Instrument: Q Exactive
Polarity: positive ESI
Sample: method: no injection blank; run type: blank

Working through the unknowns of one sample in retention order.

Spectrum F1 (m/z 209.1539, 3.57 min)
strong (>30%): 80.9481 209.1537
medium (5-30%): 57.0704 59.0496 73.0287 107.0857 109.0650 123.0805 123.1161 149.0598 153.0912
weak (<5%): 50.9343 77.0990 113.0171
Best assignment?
Best ion formula, uncertain: C13H21O2+. Estimated probability 0.83.
Chance of each structure for C13H20O2 [M+H]+: 2,3,5-trimethyl-6-(2-methylpropoxy)cyclohexa-2,5-dien-1-one, CC1=C(C)C(=O)C(OCC(C)C)=C(C)C1: 0.14; 2,3,5-trimethyl-6-pent-2-en-2-yl-2,3-dihydropyran-4-one, CCC=C(C)C1=C(C)C(=O)C(C)C(C)O1: 0.05; 2,4,5-trimethyl-3-(2-methylpropoxy)cyclohexa-2,4-dien-1-one, CC1=C(C)C(OCC(C)C)=C(C)C(=O)C1: 0.04; something else: 0.77
Fragment ions: 57.0704 = C4H9+ (loss of C9H12O2); 59.0496 = C3H7O+ (loss of C10H14O); 73.0287 = C3H5O2+ (loss of C10H16); 107.0857 = C8H11+ (loss of C5H10O2); 109.0650 = C7H9O+ (loss of C6H12O); 123.0805 = C8H11O+ (loss of C5H10O); 123.1161 = C9H15+ (loss of C4H6O2); 153.0912 = C9H13O2+ (loss of C4H8); 209.1537 = C13H21O2+ precursor

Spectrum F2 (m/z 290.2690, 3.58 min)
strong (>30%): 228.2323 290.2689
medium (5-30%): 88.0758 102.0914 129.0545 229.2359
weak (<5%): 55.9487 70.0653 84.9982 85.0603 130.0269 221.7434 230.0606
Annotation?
Tentatively 2-[decyl-[2-(2-hydroxyethoxy)ethyl]amino]ethanol, CCCCCCCCCCN(CCO)CCOCCO or a related isomer (C16H35NO3, [M+H]+). Estimated probability 0.64.
Chance of each structure for C16H35NO3 [M+H]+: 2-[decyl-[2-(2-hydroxyethoxy)ethyl]amino]ethanol, CCCCCCCCCCN(CCO)CCOCCO: 0.64; something else: 0.36
Fragment ions: 70.0653 = C4H8N+; 88.0758 = C4H10NO+; 102.0914 = C5H12NO+ (loss of C11H24O2); 228.2323 = C14H30NO+ (loss of C2H6O2); 290.2689 = C16H36NO3+ precursor

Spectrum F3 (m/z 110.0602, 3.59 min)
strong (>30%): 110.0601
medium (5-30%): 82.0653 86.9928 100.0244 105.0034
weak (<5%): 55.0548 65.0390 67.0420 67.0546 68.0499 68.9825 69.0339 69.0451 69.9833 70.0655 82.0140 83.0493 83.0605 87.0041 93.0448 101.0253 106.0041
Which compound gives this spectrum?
Best ion formula, uncertain: C6H8NO+. This scan alone may not settle the call.

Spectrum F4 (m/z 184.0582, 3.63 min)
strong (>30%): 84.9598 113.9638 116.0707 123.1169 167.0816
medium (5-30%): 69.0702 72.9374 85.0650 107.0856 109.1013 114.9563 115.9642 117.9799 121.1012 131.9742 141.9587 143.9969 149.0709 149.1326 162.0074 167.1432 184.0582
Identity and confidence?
Best ion formula, uncertain: C6H11NNaO4+. This scan alone may not settle the call. Much of the strong signal is not assigned to this ion.

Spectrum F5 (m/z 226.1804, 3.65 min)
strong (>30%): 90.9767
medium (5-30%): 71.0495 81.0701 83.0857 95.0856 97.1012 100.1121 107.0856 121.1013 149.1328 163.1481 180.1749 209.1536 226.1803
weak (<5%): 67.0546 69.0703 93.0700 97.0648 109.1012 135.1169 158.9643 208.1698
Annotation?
Best ion formula, uncertain: C13H24NO2+. Much of the strong signal is not assigned to this ion.

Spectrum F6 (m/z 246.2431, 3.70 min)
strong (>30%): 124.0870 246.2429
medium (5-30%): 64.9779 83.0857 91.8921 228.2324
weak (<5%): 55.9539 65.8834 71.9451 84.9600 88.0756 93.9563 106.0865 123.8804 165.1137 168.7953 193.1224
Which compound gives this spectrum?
Best ion formula, uncertain: C14H32NO2+.

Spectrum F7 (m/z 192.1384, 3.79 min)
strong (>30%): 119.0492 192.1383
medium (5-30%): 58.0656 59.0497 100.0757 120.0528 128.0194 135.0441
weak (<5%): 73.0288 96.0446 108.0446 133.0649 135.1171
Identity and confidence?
Likely DEET, CCN(CC)C(=O)c1cccc(C)c1 (C12H17NO, [M+H]+). Class: Benzene and substituted derivatives. Estimated probability 0.89.
Chance of each structure for C12H17NO [M+H]+: DEET, CCN(CC)C(=O)c1cccc(C)c1: 0.89; N,N-diethyl-4-methylbenzamide, CCN(CC)C(=O)c1ccc(C)cc1: 0.03; something else: 0.08
Fragment ions: 58.0656 = C3H8N+ (loss of C9H10O); 59.0497 = C3H7O+ (loss of C9H11N); 100.0757 = C5H10NO+ (piece *C(=O)N(CC)CC); 119.0492 = C8H7O+ (piece *C(=O)c1cccc(C)c1); 133.0649 = C9H9O+ (loss of C3H9N); 192.1383 = C12H18NO+ precursor

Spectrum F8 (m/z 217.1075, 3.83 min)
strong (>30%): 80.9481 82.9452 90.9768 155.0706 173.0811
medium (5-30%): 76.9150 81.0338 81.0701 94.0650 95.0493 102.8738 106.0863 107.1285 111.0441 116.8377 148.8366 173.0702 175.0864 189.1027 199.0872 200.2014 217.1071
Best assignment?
Best ion formula, uncertain: C10H17O5+. This spectrum alone may not be enough to confirm it. Much of the strong signal is not assigned to this ion.

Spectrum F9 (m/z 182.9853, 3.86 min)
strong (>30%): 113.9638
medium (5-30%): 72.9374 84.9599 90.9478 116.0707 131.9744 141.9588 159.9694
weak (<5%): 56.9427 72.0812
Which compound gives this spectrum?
Likely inorganic or metal-containing ion. Estimated probability 0.80.

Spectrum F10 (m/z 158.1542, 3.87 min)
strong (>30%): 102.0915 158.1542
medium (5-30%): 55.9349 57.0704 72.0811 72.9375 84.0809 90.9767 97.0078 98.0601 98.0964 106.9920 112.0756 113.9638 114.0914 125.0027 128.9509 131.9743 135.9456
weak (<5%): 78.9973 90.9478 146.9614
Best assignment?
Likely formula C9H19NO ([M+H]+, ion C9H20NO+).

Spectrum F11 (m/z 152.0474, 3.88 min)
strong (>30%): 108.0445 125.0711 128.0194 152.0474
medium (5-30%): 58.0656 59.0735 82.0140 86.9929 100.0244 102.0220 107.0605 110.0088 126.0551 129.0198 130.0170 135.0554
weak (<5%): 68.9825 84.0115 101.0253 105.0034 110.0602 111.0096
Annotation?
By mass alone: 108.0445 C6H6NO+, 58.0656 C3H8N+.

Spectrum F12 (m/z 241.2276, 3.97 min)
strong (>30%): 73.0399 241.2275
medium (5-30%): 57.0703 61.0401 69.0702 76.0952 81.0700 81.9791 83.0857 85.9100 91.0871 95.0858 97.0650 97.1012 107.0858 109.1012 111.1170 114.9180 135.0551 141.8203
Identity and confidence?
Likely formula C14H28N2O ([M+H]+, ion C14H29N2O+). Estimated probability 0.84.
Fragment ions: 57.0703 = C4H9+ (loss of C10H20N2O); 69.0702 = C5H9+ (loss of C9H20N2O); 73.0399 = C2H5N2O+ (loss of C12H24); 81.0700 = C6H9+ (loss of C8H20N2O); 83.0857 = C6H11+ (loss of C8H18N2O); 91.0871 = C3H11N2O+ (loss of C11H18); 95.0858 = C7H11+ (loss of C7H18N2O); 97.0650 = C6H9O+ (loss of C8H20N2); 97.1012 = C7H13+ (loss of C7H16N2O); 107.0858 = C8H11+ (loss of C6H18N2O); 109.1012 = C8H13+ (loss of C6H16N2O); 111.1170 = C8H15+ (loss of C6H14N2O); 241.2275 = C14H29N2O+ precursor

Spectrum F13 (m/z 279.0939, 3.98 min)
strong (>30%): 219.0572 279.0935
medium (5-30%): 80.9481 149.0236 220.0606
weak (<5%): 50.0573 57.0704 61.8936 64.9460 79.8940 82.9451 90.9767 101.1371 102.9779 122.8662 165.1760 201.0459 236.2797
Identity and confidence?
Best ion formula, uncertain: C18H16OP+. This scan alone may not settle the call.

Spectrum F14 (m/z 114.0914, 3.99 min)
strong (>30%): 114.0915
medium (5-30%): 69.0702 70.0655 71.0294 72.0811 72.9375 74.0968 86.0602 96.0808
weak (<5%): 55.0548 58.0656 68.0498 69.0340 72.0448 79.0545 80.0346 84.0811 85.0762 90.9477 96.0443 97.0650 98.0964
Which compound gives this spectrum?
Likely formula C6H11NO ([M+H]+, ion C6H12NO+). Estimated probability 0.86.
Chance of each structure for C6H11NO [M+H]+: 3-iminohexan-2-one, CCCC(=N)C(C)=O: 0.08; 2-Acetylpyrrolidine, CC(=O)C1CCCN1: 0.05; 5-iminohexan-2-one, CC(=N)CCC(C)=O: 0.03; something else: 0.84
Fragment ions: 55.0548 = C4H7+ (loss of C2H5NO); 58.0656 = C3H8N+ (loss of C3H4O); 68.0498 = C4H6N+ (loss of C2H6O); 69.0340 = C4H5O+ (loss of C2H7N); 69.0702 = C5H9+ (loss of CH3NO); 70.0655 = C4H8N+ (loss of C2H4O); 72.0448 = C3H6NO+ (loss of C3H6); 72.0811 = C4H10N+ (loss of C2H2O); 79.0545 = C6H7+ (loss of H2O + NH3); 84.0811 = C5H10N+ (loss of CH2O); 86.0602 = C4H8NO+ (loss of C2H4); 96.0808 = C6H10N+ (loss of H2O); 97.0650 = C6H9O+ (loss of NH3); 114.0915 = C6H12NO+ precursor

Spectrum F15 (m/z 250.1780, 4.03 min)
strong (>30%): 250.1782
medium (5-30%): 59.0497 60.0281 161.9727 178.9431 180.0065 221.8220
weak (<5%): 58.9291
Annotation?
Ion formula C13H25NNaO2+; adduct and structure open. Another ion of the same compound would help confirm this.

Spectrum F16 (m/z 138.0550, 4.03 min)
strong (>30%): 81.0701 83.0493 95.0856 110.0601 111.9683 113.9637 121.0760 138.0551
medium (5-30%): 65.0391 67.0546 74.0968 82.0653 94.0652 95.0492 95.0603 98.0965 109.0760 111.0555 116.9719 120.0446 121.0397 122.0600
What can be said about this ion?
Ion formula C7H8NO2+; adduct and structure open. This scan alone may not settle the call. Much of the strong signal is not assigned to this ion.

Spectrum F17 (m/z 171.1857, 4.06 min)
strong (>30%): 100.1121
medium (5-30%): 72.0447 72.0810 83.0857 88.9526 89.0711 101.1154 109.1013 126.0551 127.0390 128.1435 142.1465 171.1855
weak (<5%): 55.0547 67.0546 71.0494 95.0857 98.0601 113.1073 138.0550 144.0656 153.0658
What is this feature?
Likely formula C10H22N2 ([M+H]+, ion C10H23N2+). Estimated probability 0.89.
Fragment ions: 67.0546 = C5H7+ (loss of C5H16N2); 72.0810 = C4H10N+ (loss of C6H13N); 83.0857 = C6H11+ (loss of C4H12N2); 100.1121 = C6H14N+ (loss of C4H9N); 113.1073 = C6H13N2+ (loss of C4H10); 128.1435 = C8H18N+ (loss of C2H5N); 171.1855 = C10H23N2+ precursor

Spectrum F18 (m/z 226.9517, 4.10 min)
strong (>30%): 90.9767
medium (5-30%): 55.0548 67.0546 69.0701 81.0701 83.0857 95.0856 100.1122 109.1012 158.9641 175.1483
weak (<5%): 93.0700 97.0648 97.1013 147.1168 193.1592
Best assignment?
Reads as salt cluster ion (C3H3O6Na4+). Estimated probability 0.97.

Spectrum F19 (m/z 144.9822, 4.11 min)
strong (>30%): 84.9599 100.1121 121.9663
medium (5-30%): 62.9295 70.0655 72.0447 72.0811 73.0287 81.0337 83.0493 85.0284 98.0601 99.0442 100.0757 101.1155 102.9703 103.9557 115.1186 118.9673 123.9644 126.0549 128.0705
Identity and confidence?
Likely inorganic or metal-containing ion. Estimated probability 0.80.

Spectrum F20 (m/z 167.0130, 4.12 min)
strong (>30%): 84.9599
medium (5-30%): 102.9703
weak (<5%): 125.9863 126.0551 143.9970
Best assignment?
Likely inorganic or metal-containing ion. Estimated probability 0.80.

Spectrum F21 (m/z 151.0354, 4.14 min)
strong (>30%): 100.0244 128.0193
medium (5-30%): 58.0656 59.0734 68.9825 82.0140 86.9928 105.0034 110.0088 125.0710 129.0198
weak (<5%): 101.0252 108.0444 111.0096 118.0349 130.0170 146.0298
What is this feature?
Reads as magnesium adduct ion (MgC5H7N2O2+). This scan alone may not settle the call. Estimated probability 0.77.

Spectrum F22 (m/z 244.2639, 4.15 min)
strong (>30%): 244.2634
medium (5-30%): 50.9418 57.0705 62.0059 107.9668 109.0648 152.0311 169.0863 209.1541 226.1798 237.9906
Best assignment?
Best ion formula, uncertain: C15H34NO+.
